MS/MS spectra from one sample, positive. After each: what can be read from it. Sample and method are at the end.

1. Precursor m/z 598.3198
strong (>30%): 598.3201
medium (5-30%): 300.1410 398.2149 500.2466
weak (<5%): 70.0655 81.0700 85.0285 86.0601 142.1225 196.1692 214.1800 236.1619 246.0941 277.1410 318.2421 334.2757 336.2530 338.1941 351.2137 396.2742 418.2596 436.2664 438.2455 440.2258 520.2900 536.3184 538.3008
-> Ion formula probably C28H49NNaO11+. This ion alone may not settle the call. It comes off at 9.4 min.
Fragment ions: m/z 81.0700 C6H9+ | m/z 85.0285 C4H5O2+ | m/z 86.0601 C4H8NO+ | m/z 142.1225 C8H16NO+ | m/z 196.1692 C12H22NO+ | m/z 236.1619 C12H23NNaO2+ | m/z 277.1410 C14H22NaO4+ | m/z 300.1410 C12H23NNaO6+ | m/z 318.2421 C20H32NO2+ | m/z 336.2530 C20H34NO3+ | m/z 351.2137 C18H32NaO5+ | m/z 396.2742 C22H38NO5+ | m/z 398.2149 C18H33NNaO7+ | m/z 436.2664 C22H39NNaO6+ | m/z 438.2455 C21H37NNaO7+ | m/z 500.2466 C22H39NNaO10+ (C6H10O lost) | m/z 536.3184 C27H47NNaO8+ (CH2O3 lost) | m/z 598.3201 C28H49NNaO11+ (precursor)

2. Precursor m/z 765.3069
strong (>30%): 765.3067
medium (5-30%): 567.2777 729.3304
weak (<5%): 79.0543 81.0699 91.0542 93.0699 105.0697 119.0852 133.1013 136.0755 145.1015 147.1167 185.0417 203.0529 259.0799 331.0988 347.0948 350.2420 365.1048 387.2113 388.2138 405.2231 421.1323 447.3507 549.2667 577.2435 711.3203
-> Precursor loses HCl to 729.3304. Fragments with one fitting formula: 147.1167 C11H15+, 145.1015 C11H13+, 136.0755 C8H10NO+, 133.1013 C10H13+, 119.0852 C9H11+, 105.0697 C8H9+, 93.0699 C7H9+, 91.0542 C7H7+, 81.0699 C6H9+, 79.0543 C6H7+. Commonly read as 136.0755 (tyrosine immonium), though other structures fit. It comes off at 9.5 min.

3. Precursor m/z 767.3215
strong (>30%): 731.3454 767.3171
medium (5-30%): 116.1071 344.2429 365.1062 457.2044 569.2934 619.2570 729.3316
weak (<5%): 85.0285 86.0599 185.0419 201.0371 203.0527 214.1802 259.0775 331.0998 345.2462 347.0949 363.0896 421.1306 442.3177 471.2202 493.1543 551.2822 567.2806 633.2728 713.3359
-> Precursor loses HCl to 731.3454. Fragments with one fitting formula: 116.1071 C6H14NO+, 86.0599 C4H8NO+, 85.0285 C4H5O2+. It comes off at 9.5 min.

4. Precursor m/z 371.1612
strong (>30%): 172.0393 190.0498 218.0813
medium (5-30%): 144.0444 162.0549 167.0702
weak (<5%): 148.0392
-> Formula candidates: C20H23N2O5+ 0.13. It comes off at 9.5 min.

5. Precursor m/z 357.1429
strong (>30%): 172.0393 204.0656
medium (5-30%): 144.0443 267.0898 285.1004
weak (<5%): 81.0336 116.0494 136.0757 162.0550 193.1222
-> C19H21N2O5+; most likely C19H20N2O5 as [M+H]+. No structure assigned. It comes off at 9.5 min.
Fragment ions: m/z 136.0757 C8H10NO+ | m/z 144.0443 C9H6NO+ | m/z 162.0550 C9H8NO2+ | m/z 172.0393 C10H6NO2+ | m/z 204.0656 C11H10NO3+ | m/z 267.0898 C16H13NO3+• | m/z 285.1004 C16H15NO4+•

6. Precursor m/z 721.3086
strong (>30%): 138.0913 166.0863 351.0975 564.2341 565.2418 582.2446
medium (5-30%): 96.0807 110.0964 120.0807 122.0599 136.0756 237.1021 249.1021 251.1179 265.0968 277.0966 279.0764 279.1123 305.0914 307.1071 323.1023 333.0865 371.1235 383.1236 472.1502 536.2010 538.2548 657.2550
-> Fragments with one fitting formula: 138.0913 C8H12NO+, 136.0756 C8H10NO+, 122.0599 C7H8NO+, 120.0807 C8H10N+, 110.0964 C7H12N+, 96.0807 C6H10N+. Commonly read as 120.0807 (phenylalanine immonium), though other structures fit. It comes off at 9.3 min.

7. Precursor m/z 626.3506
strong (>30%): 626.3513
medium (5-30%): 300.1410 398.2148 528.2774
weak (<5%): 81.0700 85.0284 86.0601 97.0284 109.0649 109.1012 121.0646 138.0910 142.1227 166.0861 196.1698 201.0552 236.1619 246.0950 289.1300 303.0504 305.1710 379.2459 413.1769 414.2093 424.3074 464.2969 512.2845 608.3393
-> Ion formula probably C30H53NNaO11+. It comes off at 9.5 min.
Fragment ions: m/z 81.0700 C6H9+ | m/z 85.0284 C4H5O2+ | m/z 86.0601 C4H8NO+ | m/z 97.0284 C5H5O2+ | m/z 109.0649 C7H9O+ | m/z 109.1012 C8H13+ | m/z 121.0646 C8H9O+ | m/z 138.0910 C8H12NO+ | m/z 142.1227 C8H16NO+ | m/z 166.0861 C9H12NO2+ | m/z 196.1698 C12H22NO+ | m/z 201.0552 C12H9O3+ | m/z 236.1619 C12H23NNaO2+ | m/z 246.0950 C8H17NNaO6+ | m/z 300.1410 C12H23NNaO6+ | m/z 303.0504 C15H11O7+ | m/z 305.1710 C16H26NaO4+ | m/z 379.2459 C20H36NaO5+ | m/z 398.2148 C18H33NNaO7+ | m/z 413.1769 C18H30NaO9+ | m/z 414.2093 C18H33NNaO8+ | m/z 424.3074 C24H42NO5+ | m/z 464.2969 C24H43NNaO6+ | m/z 528.2774 C24H43NNaO10+ (C6H10O lost) | m/z 608.3393 C30H51NNaO10+ (H2O lost) | m/z 626.3513 C30H53NNaO11+ (precursor)

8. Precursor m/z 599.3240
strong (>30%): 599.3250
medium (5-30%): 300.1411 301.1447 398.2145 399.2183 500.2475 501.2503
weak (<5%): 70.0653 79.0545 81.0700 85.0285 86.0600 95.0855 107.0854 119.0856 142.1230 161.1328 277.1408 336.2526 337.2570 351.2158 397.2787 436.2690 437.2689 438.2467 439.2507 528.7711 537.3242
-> Fragments with one fitting formula: 161.1328 C12H17+, 142.1230 C8H16NO+, 119.0856 C9H11+, 107.0854 C8H11+, 95.0855 C7H11+, 86.0600 C4H8NO+, 85.0285 C4H5O2+, 81.0700 C6H9+, 79.0545 C6H7+, 70.0653 C4H8N+. It comes off at 9.4 min.

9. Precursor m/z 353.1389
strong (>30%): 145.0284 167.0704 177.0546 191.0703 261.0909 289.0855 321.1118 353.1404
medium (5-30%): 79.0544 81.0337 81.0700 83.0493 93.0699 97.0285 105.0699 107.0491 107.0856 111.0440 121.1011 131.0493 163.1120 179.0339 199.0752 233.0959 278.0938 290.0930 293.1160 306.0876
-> Ion formula probably C21H21O5+. It comes off at 9.3 min.
Fragment ions: m/z 79.0544 C6H7+ | m/z 81.0337 C5H5O+ | m/z 81.0700 C6H9+ | m/z 83.0493 C5H7O+ | m/z 93.0699 C7H9+ | m/z 97.0285 C5H5O2+ | m/z 105.0699 C8H9+ | m/z 107.0491 C7H7O+ | m/z 107.0856 C8H11+ | m/z 111.0440 C6H7O2+ | m/z 121.1011 C9H13+ | m/z 131.0493 C9H7O+ | m/z 145.0284 C9H5O2+ | m/z 163.1120 C11H15O+ | m/z 167.0704 C9H11O3+ | m/z 177.0546 C10H9O3+ | m/z 179.0339 C9H7O4+ | m/z 191.0703 C11H11O3+ | m/z 199.0752 C13H11O2+ | m/z 233.0959 C17H13O+ | m/z 261.0909 C18H13O2+ (C3H8O3 lost) | m/z 278.0938 C18H14O3+• | m/z 289.0855 C19H13O3+ (C2H8O2 lost) | m/z 290.0930 C19H14O3+• | m/z 293.1160 C19H17O3+ (C2H4O2 lost) | m/z 306.0876 C19H14O4+• | m/z 321.1118 C20H17O4+ (CH4O lost) | m/z 353.1404 C21H21O5+ (precursor)

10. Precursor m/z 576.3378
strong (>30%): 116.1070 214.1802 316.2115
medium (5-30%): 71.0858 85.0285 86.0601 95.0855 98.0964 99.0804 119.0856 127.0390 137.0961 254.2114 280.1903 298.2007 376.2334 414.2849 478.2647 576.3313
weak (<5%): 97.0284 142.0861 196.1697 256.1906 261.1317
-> Ion formula probably C28H50NO11+. It comes off at 9.4 min.
Fragment ions: m/z 71.0858 C5H11+ | m/z 85.0285 C4H5O2+ | m/z 86.0601 C4H8NO+ | m/z 95.0855 C7H11+ | m/z 97.0284 C5H5O2+ | m/z 98.0964 C6H12N+ | m/z 99.0804 C6H11O+ | m/z 116.1070 C6H14NO+ | m/z 119.0856 C9H11+ | m/z 127.0390 C6H7O3+ | m/z 137.0961 C9H13O+ | m/z 196.1697 C12H22NO+ | m/z 214.1802 C12H24NO2+ | m/z 254.2114 C15H28NO2+ | m/z 280.1903 C16H26NO3+ | m/z 298.2007 C16H28NO4+ | m/z 316.2115 C16H30NO5+ | m/z 376.2334 C18H34NO7+ | m/z 414.2849 C22H40NO6+ | m/z 478.2647 C22H40NO10+ (C6H10O lost) | m/z 576.3313 C28H50NO11+ (precursor)

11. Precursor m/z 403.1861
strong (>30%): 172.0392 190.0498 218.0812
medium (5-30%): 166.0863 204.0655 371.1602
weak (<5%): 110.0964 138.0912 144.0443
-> C21H27N2O6+; most likely C21H26N2O6 as [M+H]+. No structure assigned. It comes off at 9.4 min.
Fragment ions: m/z 166.0863 C9H12NO2+ | m/z 172.0392 C10H6NO2+ | m/z 190.0498 C10H8NO3+ | m/z 204.0655 C11H10NO3+ | m/z 218.0812 C12H12NO3+ | m/z 371.1602 C20H23N2O5+ (CH4O lost)

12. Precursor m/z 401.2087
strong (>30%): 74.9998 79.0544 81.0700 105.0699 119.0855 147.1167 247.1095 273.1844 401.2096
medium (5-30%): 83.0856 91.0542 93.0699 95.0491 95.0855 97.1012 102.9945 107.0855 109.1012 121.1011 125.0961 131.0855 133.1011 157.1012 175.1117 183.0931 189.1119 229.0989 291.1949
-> Formula candidates: C20H34O6P+ 0.36. Fragments with one fitting formula: 157.1012 C12H13+, 147.1167 C11H15+, 133.1011 C10H13+, 131.0855 C10H11+, 125.0961 C8H13O+, 121.1011 C9H13+, 119.0855 C9H11+, 109.1012 C8H13+, 107.0855 C8H11+, 105.0699 C8H9+, 97.1012 C7H13+, 95.0855 C7H11+, 95.0491 C6H7O+, 93.0699 C7H9+, 91.0542 C7H7+, 83.0856 C6H11+, 81.0700 C6H9+, 79.0544 C6H7+. Commonly read as 91.0542 (benzyl or tropylium), though other structures fit. It comes off at 9.5 min.

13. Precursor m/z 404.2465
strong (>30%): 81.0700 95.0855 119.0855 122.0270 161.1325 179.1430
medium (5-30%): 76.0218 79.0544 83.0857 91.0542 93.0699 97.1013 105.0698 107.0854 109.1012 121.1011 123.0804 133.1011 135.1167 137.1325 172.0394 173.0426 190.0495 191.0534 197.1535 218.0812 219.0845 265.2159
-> C20H38NO5S+; most likely C20H37NO5S as [M+H]+. No structure assigned. It comes off at 9.4 min.
Fragment ions: m/z 76.0218 C2H6NS+ | m/z 79.0544 C6H7+ | m/z 81.0700 C6H9+ | m/z 83.0857 C6H11+ | m/z 91.0542 C7H7+ | m/z 93.0699 C7H9+ | m/z 95.0855 C7H11+ | m/z 97.1013 C7H13+ | m/z 105.0698 C8H9+ | m/z 107.0854 C8H11+ | m/z 109.1012 C8H13+ | m/z 119.0855 C9H11+ | m/z 121.1011 C9H13+ | m/z 122.0270 C3H8NO2S+ | m/z 123.0804 C8H11O+ | m/z 133.1011 C10H13+ | m/z 135.1167 C10H15+ | m/z 137.1325 C10H17+ | m/z 161.1325 C12H17+ | m/z 173.0426 C11H9S+ | m/z 179.1430 C12H19O+ | m/z 191.0534 C11H11OS+ | m/z 197.1535 C12H21O2+ | m/z 219.0845 C13H15OS+ | m/z 265.2159 C17H29O2+

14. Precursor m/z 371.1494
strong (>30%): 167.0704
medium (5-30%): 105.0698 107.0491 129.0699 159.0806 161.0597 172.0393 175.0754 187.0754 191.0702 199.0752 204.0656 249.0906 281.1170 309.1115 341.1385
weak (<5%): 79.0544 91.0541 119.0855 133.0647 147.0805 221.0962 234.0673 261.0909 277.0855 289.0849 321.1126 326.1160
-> Ion formula probably C21H23O6+. It comes off at 9.3 min.
Possible structures for C21H24O7 [M+H-H2O]+ (probability): Simulanol, COc1cc(C2Oc3c(OC)cc(C=CCO)cc3C2CO)cc(OC)c1O, p=0.20 | other, p=0.80
Fragment ions: m/z 79.0544 C6H7+ | m/z 105.0698 C8H9+ | m/z 107.0491 C7H7O+ | m/z 129.0699 C10H9+ | m/z 133.0647 C9H9O+ | m/z 159.0806 C11H11O+ | m/z 161.0597 C10H9O2+ | m/z 167.0704 C9H11O3+ | m/z 175.0754 C11H11O2+ | m/z 187.0754 C12H11O2+ | m/z 191.0702 C11H11O3+ | m/z 199.0752 C13H11O2+ | m/z 221.0962 C16H13O+ | m/z 249.0906 C17H13O2+ | m/z 261.0909 C18H13O2+ | m/z 281.1170 C18H17O3+ (C3H6O3 lost) | m/z 289.0849 C19H13O3+ (C2H10O3 lost) | m/z 309.1115 C19H17O4+ (C2H6O2 lost) | m/z 321.1126 C20H17O4+ (CH6O2 lost) | m/z 341.1385 C20H21O5+ (CH2O lost)

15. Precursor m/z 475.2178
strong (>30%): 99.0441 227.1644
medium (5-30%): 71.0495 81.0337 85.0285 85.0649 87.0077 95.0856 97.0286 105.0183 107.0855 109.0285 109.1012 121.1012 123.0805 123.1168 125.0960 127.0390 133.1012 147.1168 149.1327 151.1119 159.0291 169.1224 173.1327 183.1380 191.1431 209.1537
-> C22H35O11+; most likely C22H34O11 as [M+H]+. No structure assigned. It comes off at 9.3 min.
Fragment ions: m/z 71.0495 C4H7O+ | m/z 81.0337 C5H5O+ | m/z 85.0285 C4H5O2+ | m/z 85.0649 C5H9O+ | m/z 87.0077 C3H3O3+ | m/z 95.0856 C7H11+ | m/z 97.0286 C5H5O2+ | m/z 99.0441 C5H7O2+ | m/z 105.0183 C3H5O4+ | m/z 107.0855 C8H11+ | m/z 109.0285 C6H5O2+ | m/z 109.1012 C8H13+ | m/z 121.1012 C9H13+ | m/z 123.0805 C8H11O+ | m/z 123.1168 C9H15+ | m/z 125.0960 C8H13O+ | m/z 127.0390 C6H7O3+ | m/z 133.1012 C10H13+ | m/z 147.1168 C11H15+ | m/z 149.1327 C11H17+ | m/z 151.1119 C10H15O+ | m/z 159.0291 C6H7O5+ | m/z 169.1224 C10H17O2+ | m/z 173.1327 C13H17+ | m/z 183.1380 C11H19O2+ | m/z 191.1431 C13H19O+ | m/z 209.1537 C13H21O2+ | m/z 227.1644 C13H23O3+

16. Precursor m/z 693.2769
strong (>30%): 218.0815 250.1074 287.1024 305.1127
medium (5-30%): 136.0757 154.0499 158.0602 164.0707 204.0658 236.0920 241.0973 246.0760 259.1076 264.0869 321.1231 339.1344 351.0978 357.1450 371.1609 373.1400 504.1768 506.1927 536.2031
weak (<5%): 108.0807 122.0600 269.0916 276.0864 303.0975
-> C35H41N4O11+; most likely C35H40N4O11 as [M+H]+. No structure assigned. This scan alone may not settle the call. It comes off at 9.4 min.
Fragment ions: m/z 108.0807 C7H10N+ | m/z 122.0600 C7H8NO+ | m/z 136.0757 C8H10NO+ | m/z 154.0499 C7H8NO3+ | m/z 158.0602 C10H8NO+ | m/z 164.0707 C9H10NO2+ | m/z 204.0658 C11H10NO3+ | m/z 218.0815 C12H12NO3+ | m/z 236.0920 C12H14NO4+ | m/z 241.0973 C14H13N2O2+ | m/z 246.0760 C13H12NO4+ | m/z 250.1074 C13H16NO4+ | m/z 259.1076 C14H15N2O3+ | m/z 264.0869 C13H14NO5+ | m/z 269.0916 C15H13N2O3+ | m/z 287.1024 C15H15N2O4+ | m/z 303.0975 C15H15N2O5+ | m/z 305.1127 C15H17N2O5+ | m/z 321.1231 C19H17N2O3+ | m/z 339.1344 C19H19N2O4+ | m/z 351.0978 C19H15N2O5+ | m/z 357.1450 C19H21N2O5+ | m/z 371.1609 C20H23N2O5+ | m/z 373.1400 C19H21N2O6+ | m/z 504.1768 C27H26N3O7+ | m/z 506.1927 C27H28N3O7+ | m/z 536.2031 C28H30N3O8+

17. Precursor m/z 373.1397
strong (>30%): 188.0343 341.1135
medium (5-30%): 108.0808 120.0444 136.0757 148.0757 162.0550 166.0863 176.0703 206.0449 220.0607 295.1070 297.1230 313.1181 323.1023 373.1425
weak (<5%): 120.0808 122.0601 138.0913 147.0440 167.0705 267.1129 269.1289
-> C19H21N2O6+; most likely C19H20N2O6 as [M+H]+. No structure assigned. It comes off at 9.3 min.
Fragment ions: m/z 108.0808 C7H10N+ | m/z 120.0444 C7H6NO+ | m/z 120.0808 C8H10N+ | m/z 136.0757 C8H10NO+ | m/z 147.0440 C9H7O2+ | m/z 148.0757 C9H10NO+ | m/z 162.0550 C9H8NO2+ | m/z 166.0863 C9H12NO2+ | m/z 176.0703 C10H10NO2+ | m/z 188.0343 C10H6NO3+ | m/z 206.0449 C10H8NO4+ | m/z 220.0607 C11H10NO4+ | m/z 295.1070 C17H15N2O3+ (C2H6O3 lost) | m/z 297.1230 C17H17N2O3+ (C2H4O3 lost) | m/z 313.1181 C17H17N2O4+ (C2H4O2 lost) | m/z 323.1023 C18H15N2O4+ (CH6O2 lost) | m/z 341.1135 C18H17N2O5+ (CH4O lost) | m/z 373.1425 C19H21N2O6+ (precursor)

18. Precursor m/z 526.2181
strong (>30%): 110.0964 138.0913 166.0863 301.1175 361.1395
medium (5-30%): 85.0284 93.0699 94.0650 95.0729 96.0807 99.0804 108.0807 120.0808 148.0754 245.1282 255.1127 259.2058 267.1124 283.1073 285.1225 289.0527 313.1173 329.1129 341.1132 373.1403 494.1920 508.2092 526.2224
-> C27H32N3O8+; most likely C27H31N3O8 as [M+H]+. No structure assigned. It comes off at 9.5 min.
Fragment ions: m/z 85.0284 C4H5O2+ | m/z 93.0699 C7H9+ | m/z 94.0650 C6H8N+ | m/z 96.0807 C6H10N+ | m/z 99.0804 C6H11O+ | m/z 108.0807 C7H10N+ | m/z 110.0964 C7H12N+ | m/z 120.0808 C8H10N+ | m/z 138.0913 C8H12NO+ | m/z 148.0754 C9H10NO+ | m/z 166.0863 C9H12NO2+ | m/z 245.1282 C14H17N2O2+ | m/z 255.1127 C15H15N2O2+ | m/z 259.2058 C18H27O+ | m/z 267.1124 C16H15N2O2+ | m/z 283.1073 C16H15N2O3+ | m/z 285.1225 C16H17N2O3+ | m/z 301.1175 C16H17N2O4+ | m/z 313.1173 C17H17N2O4+ | m/z 329.1129 C17H17N2O5+ | m/z 341.1132 C18H17N2O5+ | m/z 361.1395 C18H21N2O6+ | m/z 373.1403 C19H21N2O6+ | m/z 494.1920 C26H28N3O7+ (CH4O lost) | m/z 508.2092 C27H30N3O7+ (H2O lost) | m/z 526.2224 C27H32N3O8+ (precursor)

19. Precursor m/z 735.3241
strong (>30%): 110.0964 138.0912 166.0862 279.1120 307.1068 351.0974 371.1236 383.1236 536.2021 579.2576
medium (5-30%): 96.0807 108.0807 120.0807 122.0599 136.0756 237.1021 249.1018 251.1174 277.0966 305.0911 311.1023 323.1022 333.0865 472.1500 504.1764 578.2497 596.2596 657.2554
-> Fragments with one fitting formula: 138.0912 C8H12NO+, 136.0756 C8H10NO+, 122.0599 C7H8NO+, 120.0807 C8H10N+, 110.0964 C7H12N+, 108.0807 C7H10N+, 96.0807 C6H10N+. Commonly read as 120.0807 (phenylalanine immonium), though other structures fit. It comes off at 9.5 min.

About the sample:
Organism or sample type: Solanum lycopersicum
Mass spectrometer: Q Exactive
Preparation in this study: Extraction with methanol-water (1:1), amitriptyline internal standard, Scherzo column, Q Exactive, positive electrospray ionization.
Time: 3 days post planting
Extract: methanol-water (1:1)
Material: Seedling
Method: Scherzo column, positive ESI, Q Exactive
Study: Tomato Endophyte Positive Mode
Accession: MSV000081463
